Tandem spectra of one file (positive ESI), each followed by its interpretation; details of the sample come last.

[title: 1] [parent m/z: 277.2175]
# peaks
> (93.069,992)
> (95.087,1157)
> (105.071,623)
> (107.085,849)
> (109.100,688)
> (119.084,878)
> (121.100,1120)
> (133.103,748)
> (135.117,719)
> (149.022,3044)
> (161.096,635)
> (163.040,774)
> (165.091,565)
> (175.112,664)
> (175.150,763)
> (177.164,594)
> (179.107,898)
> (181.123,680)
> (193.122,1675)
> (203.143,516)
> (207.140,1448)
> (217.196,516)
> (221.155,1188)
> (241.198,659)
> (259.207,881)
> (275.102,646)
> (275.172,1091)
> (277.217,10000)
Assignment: Ion formula C18H29O2+; adduct and structure open. (p = 0.99). Retention 465 s.
Assigned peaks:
277.217: precursor
259.207: C18H27O+ loss of H2O
221.155: C14H21O2+ loss of C4H8
217.196: C16H25+ loss of C2H4O2
207.140: C13H19O2+ loss of C5H10
203.143: C14H19O+ loss of C4H10O
193.122: C12H17O2+ loss of C6H12
181.123: C11H17O2+ loss of C7H12
179.107: C11H15O2+ loss of C7H14
177.164: C13H21+ loss of C5H8O2
175.112: C12H15O+ loss of C6H14O
165.091: C10H13O2+ loss of C8H16
161.096: C11H13O+ loss of C7H16O
135.117: C10H15+ loss of C8H14O2
133.103: C10H13+ loss of C8H16O2
105.071: C8H9+ loss of C10H20O2
95.087: C7H11+ loss of C11H18O2
93.069: C7H9+ loss of C11H20O2

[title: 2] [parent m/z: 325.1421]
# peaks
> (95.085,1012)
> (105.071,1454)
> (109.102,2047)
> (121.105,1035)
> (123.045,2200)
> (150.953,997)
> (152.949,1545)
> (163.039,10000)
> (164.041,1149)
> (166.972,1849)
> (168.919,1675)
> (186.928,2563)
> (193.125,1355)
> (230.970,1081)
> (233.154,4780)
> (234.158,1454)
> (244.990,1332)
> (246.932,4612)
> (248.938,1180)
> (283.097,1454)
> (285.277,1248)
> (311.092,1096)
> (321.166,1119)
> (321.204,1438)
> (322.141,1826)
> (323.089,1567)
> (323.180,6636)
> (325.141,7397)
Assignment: Best ion formula, uncertain: C18H22NaO4+. This ion alone may not settle the call. Much of the strong signal is not assigned to this ion. Retention 464 s.

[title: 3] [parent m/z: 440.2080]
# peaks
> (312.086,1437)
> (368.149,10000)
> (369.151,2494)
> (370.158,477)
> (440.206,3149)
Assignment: Candidate ion formulas, none certain: C25H30NO6+ (87% of fragment height). Top candidate: [M+H]+ of C25H29NO6. Under C25H30NO6+: assigned ions: 368.149 C21H22NO5+, 312.086 C17H14NO5+. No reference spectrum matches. Retention 439 s.

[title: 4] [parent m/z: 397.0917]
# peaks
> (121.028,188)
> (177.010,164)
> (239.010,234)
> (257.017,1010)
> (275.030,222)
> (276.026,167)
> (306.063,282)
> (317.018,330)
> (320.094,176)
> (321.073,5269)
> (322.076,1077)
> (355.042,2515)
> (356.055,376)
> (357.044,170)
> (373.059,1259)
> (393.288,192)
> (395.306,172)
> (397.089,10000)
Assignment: Best ion formula, uncertain: C19H18NaO8+. (p = 0.86). Retention 430 s.
Assigned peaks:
397.089: precursor
355.042: C16H12NaO8+ loss of C3H6
321.073: C17H14NaO5+ loss of C2H4O3
275.030: C15H8NaO4+ loss of C4H10O4

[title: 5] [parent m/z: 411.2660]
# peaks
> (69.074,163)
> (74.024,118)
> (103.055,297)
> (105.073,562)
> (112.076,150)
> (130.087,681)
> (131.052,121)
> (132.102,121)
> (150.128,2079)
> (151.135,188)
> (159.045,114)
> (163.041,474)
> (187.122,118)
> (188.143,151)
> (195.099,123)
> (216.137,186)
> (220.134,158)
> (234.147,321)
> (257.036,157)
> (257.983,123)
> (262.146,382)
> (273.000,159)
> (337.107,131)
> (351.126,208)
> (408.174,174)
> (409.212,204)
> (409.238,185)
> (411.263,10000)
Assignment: Fragments with one fitting formula: 150.128 C10H16N+, 103.055 C8H7+, 74.024 C2H4NO2+. Formula: undetermined. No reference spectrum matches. Retention 440 s.

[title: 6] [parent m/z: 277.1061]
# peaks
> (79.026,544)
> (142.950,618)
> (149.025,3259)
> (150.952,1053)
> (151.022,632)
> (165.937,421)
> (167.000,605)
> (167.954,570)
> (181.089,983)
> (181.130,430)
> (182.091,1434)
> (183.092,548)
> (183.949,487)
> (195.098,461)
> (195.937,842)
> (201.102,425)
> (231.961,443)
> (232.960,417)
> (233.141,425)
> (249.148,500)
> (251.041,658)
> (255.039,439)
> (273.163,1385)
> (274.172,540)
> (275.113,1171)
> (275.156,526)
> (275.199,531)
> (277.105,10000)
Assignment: Best ion formula, uncertain: C13H18NaO5+. Retention 434 s.

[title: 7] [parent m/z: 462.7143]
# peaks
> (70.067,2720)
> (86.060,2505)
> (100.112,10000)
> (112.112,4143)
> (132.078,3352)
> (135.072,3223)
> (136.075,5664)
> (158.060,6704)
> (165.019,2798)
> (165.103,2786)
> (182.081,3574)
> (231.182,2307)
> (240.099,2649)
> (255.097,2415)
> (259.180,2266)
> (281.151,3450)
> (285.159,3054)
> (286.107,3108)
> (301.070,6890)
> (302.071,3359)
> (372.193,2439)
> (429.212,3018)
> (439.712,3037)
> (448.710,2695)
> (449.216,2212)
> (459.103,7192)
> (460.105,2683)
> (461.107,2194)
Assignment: Fragments with one fitting formula: 112.112 C7H14N+, 100.112 C6H14N+, 86.060 C4H8NO+. Formula: undetermined. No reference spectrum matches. Retention 449 s.

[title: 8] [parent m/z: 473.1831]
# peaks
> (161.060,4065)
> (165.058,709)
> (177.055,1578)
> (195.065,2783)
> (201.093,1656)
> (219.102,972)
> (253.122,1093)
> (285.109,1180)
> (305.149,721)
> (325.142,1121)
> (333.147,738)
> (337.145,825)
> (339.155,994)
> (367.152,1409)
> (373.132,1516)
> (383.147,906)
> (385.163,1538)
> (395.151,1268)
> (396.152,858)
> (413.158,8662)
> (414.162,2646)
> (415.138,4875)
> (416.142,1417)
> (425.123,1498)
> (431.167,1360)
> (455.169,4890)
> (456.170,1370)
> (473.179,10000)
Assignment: Candidate ion formulas, none certain: C24H24F3N4O3+ (88% of fragment height). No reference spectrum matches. Retention 454 s.

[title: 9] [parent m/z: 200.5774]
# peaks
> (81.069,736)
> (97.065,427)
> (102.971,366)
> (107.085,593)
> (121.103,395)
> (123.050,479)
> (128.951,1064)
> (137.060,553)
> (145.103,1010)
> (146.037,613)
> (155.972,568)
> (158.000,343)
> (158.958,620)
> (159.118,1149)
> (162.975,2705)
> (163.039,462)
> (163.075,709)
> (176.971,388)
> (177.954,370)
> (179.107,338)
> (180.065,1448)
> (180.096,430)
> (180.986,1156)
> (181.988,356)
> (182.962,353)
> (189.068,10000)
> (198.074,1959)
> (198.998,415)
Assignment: Formula: undetermined. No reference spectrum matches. Retention 462 s.

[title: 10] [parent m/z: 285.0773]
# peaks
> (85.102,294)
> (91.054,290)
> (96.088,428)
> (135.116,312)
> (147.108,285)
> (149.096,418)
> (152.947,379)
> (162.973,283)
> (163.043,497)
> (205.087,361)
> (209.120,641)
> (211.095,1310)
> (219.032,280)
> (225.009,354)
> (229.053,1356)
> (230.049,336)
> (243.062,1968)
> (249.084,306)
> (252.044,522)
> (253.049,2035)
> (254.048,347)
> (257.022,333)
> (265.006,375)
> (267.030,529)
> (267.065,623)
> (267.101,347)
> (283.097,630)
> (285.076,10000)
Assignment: Best ion formula, uncertain: C16H13O5+. Retention 458 s.

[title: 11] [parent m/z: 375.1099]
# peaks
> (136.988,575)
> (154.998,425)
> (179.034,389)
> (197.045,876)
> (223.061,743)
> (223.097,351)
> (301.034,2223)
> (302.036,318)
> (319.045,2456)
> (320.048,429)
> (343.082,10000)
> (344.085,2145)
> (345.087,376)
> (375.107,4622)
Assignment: Ion formula C19H19O8+; adduct and structure open. Likely class: Organooxygen compounds. (p = 0.99). Retention 430 s.
Assigned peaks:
375.107: precursor
343.082: C18H15O7+ loss of CH4O
319.045: C15H11O8+ loss of C4H8
301.034: C15H9O7+ loss of C4H10O
223.061: C11H11O5+ loss of C8H8O3
197.045: C9H9O5+ loss of C10H10O3

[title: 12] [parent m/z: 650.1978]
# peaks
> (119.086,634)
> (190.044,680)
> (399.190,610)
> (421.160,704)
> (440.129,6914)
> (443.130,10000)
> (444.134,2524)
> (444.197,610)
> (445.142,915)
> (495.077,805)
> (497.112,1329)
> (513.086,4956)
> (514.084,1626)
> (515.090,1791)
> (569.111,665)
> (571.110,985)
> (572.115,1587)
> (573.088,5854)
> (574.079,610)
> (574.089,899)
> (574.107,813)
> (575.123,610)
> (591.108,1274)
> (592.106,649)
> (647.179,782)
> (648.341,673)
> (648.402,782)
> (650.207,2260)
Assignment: Fragments with one fitting formula: 119.086 C9H11+. Formula: undetermined. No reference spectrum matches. Retention 452 s.

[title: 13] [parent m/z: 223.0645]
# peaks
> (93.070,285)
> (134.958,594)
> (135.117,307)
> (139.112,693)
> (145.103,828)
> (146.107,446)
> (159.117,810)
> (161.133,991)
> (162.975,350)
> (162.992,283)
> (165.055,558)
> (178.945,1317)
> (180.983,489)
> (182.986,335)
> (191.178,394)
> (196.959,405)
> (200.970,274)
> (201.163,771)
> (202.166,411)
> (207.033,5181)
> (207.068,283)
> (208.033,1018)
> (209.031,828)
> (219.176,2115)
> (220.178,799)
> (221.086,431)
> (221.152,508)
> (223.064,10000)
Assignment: Reads as metal adduct ion. (p = 0.77). Retention 457 s.

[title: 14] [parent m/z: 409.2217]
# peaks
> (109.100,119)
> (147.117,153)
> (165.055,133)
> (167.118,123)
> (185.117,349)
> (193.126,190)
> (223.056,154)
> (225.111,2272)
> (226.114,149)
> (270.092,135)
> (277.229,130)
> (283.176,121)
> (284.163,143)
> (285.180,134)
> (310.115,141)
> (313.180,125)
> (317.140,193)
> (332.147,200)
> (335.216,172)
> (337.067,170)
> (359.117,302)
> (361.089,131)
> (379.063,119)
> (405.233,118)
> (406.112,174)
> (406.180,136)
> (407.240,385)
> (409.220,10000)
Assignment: C20H34NaO7+; most likely C20H34O7 as [M+Na]+. No structure assigned. (p = 0.76). Retention 460 s.
Assigned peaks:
409.220: precursor
283.176: C12H27O7+ loss of C8H7Na
225.111: C10H18NaO4+ loss of C10H16O3
185.117: C10H17O3+
165.055: C9H9O3+
147.117: C11H15+
Chance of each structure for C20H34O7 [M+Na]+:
CC(O)CC1CCC(C(C)C(=O)OC(C)CC2CCC(C(C)C(=O)O)O2)O1: 26%
something else: 74%

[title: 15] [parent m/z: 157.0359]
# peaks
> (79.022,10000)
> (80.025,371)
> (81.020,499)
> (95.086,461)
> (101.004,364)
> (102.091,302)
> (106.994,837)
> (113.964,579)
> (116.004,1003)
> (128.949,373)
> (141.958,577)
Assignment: Ion formula C4H13O2S2+; adduct and structure open. This scan alone may not settle the call. (p = 0.95). Retention 432 s.
Assigned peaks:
79.022: C2H7OS+ loss of C2H6OS

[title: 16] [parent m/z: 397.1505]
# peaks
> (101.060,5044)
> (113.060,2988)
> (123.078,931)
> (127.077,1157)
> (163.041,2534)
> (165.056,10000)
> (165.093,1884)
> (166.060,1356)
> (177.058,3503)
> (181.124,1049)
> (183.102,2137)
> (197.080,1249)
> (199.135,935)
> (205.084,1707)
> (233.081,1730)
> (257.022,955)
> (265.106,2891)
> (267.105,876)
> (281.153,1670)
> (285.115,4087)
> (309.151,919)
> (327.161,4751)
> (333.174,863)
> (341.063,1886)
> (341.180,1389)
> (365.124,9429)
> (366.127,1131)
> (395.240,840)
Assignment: Precursor loses CH4O to 365.124, C5H8O4 to 265.106. Fragments with one fitting formula: 127.077 C7H11O2+, 113.060 C6H9O2+. Formula: undetermined. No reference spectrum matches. Retention 458 s.

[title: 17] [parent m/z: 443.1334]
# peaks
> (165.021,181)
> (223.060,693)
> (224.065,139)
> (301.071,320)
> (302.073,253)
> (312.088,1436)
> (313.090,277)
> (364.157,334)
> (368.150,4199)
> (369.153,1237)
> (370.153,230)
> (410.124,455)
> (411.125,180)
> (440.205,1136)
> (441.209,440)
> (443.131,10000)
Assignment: [M+Na]+ of C21H24O9; best candidate, uncertain: COC(=O)c1cc(OC)cc(OC)c1C(=O)c1coc(CC(C)OC)c(OC)c1=O. This ion alone may not settle the call. (p = 0.58). Retention 455 s.
Assigned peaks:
443.131: precursor
301.071: C16H13O6+ loss of C5H11NaO3
223.060: C11H11O5+

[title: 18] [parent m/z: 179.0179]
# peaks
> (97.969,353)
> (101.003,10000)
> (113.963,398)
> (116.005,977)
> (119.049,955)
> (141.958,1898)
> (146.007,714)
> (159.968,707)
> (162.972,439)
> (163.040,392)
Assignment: Ion formula C4H12NaO2S2+; adduct and structure open. This scan alone may not settle the call. (p = 0.91). Retention 441 s.
Assigned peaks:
101.003: C2H6NaOS+ loss of C2H6OS

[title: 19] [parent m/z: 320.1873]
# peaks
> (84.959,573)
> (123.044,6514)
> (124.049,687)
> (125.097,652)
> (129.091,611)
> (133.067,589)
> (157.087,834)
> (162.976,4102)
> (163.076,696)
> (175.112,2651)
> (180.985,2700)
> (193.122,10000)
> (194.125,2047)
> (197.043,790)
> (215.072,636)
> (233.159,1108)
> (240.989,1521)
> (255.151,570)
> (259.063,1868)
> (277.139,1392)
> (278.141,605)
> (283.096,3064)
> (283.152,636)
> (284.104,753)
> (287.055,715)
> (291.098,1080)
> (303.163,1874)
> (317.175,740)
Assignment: [M+NH4]+ of C18H22O4; best candidate, uncertain: Nordihydroguaiaretic acid, CC(Cc1ccc(O)c(O)c1)C(C)Cc1ccc(O)c(O)c1. Retention 463 s.

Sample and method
Instrument: Maxis II HD Bruker q-TOF
Study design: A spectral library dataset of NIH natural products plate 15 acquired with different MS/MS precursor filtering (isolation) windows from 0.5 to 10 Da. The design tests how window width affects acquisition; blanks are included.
Preparation in this study: Natural product library plate 15 injected at 5 or 10 uL; Bruker Maxis II HD q-TOF, data-dependent MS/MS with varied filtering windows.
Run details: material: NIH natural products library plate 15; method: filtering window 8 Da
Data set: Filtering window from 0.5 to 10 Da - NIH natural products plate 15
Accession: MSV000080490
